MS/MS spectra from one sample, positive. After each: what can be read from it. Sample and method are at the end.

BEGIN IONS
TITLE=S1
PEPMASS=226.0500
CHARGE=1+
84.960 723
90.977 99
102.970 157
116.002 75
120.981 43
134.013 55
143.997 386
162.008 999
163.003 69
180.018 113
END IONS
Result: Likely calcium adduct ion: CaC7H12N3O3+. (p = 0.79). RT 212 s.

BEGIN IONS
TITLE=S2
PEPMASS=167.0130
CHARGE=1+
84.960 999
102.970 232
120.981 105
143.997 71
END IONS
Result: Reads as inorganic or metal-containing ion. (p = 0.80). RT 212 s.

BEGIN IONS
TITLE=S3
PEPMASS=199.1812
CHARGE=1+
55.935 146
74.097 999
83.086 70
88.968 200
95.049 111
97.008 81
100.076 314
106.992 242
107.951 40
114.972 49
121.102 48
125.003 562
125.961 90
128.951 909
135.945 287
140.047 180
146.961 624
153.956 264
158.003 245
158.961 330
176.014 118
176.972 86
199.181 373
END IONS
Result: Tentative composition C11H23N2O+. This ion alone may not settle the call. Much of the strong signal is not assigned to this ion. RT 203 s.

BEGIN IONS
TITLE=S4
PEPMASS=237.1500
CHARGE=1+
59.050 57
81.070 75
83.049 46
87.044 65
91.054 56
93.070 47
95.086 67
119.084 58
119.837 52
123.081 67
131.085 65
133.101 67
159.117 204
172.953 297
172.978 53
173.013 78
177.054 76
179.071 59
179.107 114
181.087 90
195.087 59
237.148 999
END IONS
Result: Precursor loses C4H8 to 181.087. Small ions: 159.117 C12H15+, 133.101 C10H13+, 123.081 C8H11O+, 95.086 C7H11+, 81.070 C6H9+. RT 201 s.

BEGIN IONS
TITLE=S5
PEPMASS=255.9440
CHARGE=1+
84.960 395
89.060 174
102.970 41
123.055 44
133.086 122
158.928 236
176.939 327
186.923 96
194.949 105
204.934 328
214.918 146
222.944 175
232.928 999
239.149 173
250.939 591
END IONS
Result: Reads as inorganic or metal-containing ion. (p = 0.80). RT 214 s.

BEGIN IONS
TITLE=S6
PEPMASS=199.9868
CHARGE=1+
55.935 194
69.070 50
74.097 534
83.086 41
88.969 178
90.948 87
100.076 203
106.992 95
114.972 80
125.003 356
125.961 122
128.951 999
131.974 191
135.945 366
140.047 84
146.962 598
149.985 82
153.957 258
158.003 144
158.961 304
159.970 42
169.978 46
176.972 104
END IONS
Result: Reads as inorganic or metal-containing ion. (p = 0.80). RT 217 s.

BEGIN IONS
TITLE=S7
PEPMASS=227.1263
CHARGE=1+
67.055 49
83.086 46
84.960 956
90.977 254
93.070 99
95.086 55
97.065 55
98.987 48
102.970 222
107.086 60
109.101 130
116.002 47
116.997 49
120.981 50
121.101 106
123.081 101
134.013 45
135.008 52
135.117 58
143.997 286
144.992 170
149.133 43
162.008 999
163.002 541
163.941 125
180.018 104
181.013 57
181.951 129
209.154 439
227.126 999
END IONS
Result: Tentative composition C10H20NaO4+. The call may need more than this one scan. Much of the strong signal is not assigned to this ion. RT 215 s.

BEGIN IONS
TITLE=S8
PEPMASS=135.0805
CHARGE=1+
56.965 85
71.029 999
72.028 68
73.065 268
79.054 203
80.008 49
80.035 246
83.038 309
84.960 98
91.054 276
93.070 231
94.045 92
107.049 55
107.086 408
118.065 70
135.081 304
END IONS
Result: Fragments: 107.086 C8H11+, 93.070 C7H9+, 91.054 C7H7+. The ion is C9H11O+. RT 206 s.

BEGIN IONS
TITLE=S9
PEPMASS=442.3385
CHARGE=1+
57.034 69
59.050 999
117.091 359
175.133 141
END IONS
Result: Assigned ions: 175.133 C9H19O3+, 117.091 C6H13O2+, 59.050 C3H7O+, 57.034 C3H5O+. [M+NH4]+ of C21H44O8, probably PPG (7), CC(O)COC(C)COC(C)COC(C)COC(C)COC(C)COC(C)CO. (p = 0.86). RT 209 s.
Ranked candidates for C21H44O8 [M+NH4]+: PPG (7), CC(O)COC(C)COC(C)COC(C)COC(C)COC(C)COC(C)CO 0.86 | CC(O)COCC(C)OCC(C)OCC(C)OCC(C)OCC(C)OCC(C)O 0.03 | something else 0.11

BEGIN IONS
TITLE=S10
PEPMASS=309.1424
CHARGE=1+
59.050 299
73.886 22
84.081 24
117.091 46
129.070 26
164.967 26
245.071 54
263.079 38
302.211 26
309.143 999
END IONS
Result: Small ions: 129.070 C10H9+, 117.091 C6H13O2+, 84.081 C5H10N+, 59.050 C3H7O+. RT 210 s.

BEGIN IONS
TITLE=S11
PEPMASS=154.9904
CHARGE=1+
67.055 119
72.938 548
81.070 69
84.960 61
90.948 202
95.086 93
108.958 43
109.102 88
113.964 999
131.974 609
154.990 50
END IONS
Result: Reads as inorganic or metal-containing ion. (p = 0.80). RT 206 s.

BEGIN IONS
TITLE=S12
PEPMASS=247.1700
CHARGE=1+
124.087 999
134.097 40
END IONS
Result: The ion is C16H23O2+. This scan alone may not settle the call. RT 202 s.

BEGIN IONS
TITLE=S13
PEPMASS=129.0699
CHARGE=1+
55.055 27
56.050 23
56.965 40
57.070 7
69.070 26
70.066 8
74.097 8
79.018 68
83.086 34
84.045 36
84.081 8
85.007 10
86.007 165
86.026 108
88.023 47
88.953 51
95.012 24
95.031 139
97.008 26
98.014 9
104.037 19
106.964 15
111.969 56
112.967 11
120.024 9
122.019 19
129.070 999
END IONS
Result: Tentative composition C10H9+. RT 213 s.

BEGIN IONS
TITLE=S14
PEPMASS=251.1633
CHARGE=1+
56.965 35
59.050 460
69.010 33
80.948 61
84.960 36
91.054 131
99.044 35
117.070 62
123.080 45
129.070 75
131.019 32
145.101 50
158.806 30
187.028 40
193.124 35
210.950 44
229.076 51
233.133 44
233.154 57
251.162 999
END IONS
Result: Precursor loses H2O to 233.154. Small ions: 145.101 C11H13+, 117.070 C9H9+, 99.044 C5H7O2+, 91.054 C7H7+, 59.050 C3H7O+. Commonly read as 91.054 (benzyl or tropylium), though other structures fit. RT 209 s.

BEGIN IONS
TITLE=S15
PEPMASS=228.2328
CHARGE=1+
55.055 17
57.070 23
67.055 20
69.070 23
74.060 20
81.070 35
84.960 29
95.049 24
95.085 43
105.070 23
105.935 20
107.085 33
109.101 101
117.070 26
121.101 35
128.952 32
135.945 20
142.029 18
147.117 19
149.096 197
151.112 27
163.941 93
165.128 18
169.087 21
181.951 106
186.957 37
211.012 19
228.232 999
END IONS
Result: Tentative composition C14H30NO+. This scan alone may not settle the call. RT 210 s.

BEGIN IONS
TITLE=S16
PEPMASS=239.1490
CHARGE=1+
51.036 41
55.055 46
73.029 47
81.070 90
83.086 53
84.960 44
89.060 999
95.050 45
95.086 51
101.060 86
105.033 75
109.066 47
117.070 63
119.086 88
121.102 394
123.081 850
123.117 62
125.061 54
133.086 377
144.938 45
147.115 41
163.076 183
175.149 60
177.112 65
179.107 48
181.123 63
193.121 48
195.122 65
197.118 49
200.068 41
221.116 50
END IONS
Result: Fragments: 133.086 C6H13O3+, 123.081 C8H11O+, 121.102 C9H13+, 89.060 C4H9O2+. [M+H]+ of C10H22O6; best candidate, uncertain: pentaethylene glycol, OCCOCCOCCOCCOCCO. (p = 0.56). RT 214 s.
Ranked candidates for C10H22O6 [M+H]+: pentaethylene glycol, OCCOCCOCCOCCOCCO 0.56 | something else 0.44

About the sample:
Organism: Homo sapiens
Instrument: Q Exactive
Sample metadata: method: C18 positive ESI, Q Exactive; material: standard mix of compounds; run type: standard
Data set: Amerindians UrbanizationGradient
